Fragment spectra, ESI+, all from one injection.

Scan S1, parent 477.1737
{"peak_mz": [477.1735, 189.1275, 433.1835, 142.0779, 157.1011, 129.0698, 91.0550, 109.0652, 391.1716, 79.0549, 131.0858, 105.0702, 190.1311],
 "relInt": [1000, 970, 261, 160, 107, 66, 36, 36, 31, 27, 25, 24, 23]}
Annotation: Best ion formula, uncertain: C22H30NaO10+. Energy setting: 27.5.
Peak formulas, by exact mass: 129.0698 C10H9+ | 142.0779 C11H10+• | 157.1011 C12H13+ | 189.1275 C13H17O+ | 433.1835 C21H30NaO8+ (loss of CO2) | 477.1735 C22H30NaO10+ precursor

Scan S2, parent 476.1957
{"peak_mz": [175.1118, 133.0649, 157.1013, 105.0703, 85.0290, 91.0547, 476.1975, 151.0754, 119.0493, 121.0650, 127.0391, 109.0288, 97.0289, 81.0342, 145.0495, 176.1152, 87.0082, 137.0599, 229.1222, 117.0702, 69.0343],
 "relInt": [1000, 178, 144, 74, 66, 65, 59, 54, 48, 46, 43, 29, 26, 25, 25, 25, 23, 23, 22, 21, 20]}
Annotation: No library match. Ranked ion formulas (unconfirmed): C17H34NO14+ (score 0.18, explains 91%). By mass alone: 157.1013 C12H13+, 105.0703 C8H9+, 91.0547 C7H7+, 85.0290 C4H5O2+. Energy setting: 27.5.

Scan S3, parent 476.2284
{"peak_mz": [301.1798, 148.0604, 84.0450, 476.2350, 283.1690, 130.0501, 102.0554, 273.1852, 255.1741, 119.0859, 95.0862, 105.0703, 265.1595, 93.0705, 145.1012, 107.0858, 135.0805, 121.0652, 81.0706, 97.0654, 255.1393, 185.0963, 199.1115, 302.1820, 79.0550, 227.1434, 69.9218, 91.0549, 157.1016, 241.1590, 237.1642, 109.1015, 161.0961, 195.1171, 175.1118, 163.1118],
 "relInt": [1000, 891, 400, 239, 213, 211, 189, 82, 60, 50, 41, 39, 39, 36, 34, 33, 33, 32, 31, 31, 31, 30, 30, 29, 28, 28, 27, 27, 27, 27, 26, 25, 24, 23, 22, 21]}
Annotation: Ion C25H34NO8+, likely [M+H]+ of C25H33NO8; structure open. Energy setting: 27.5.
Peak formulas, by exact mass: 84.0450 C4H6NO+ | 95.0862 C7H11+ | 102.0554 C4H8NO2+ | 119.0859 C9H11+ | 130.0501 C5H8NO3+ | 148.0604 C5H10NO4+ | 255.1741 C18H23O+ | 273.1852 C18H25O2+ | 283.1690 C19H23O2+ | 301.1798 C19H25O3+

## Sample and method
Organism listed for the study: Stemona japonica
Mass spectrometer: Q Exactive
Dataset: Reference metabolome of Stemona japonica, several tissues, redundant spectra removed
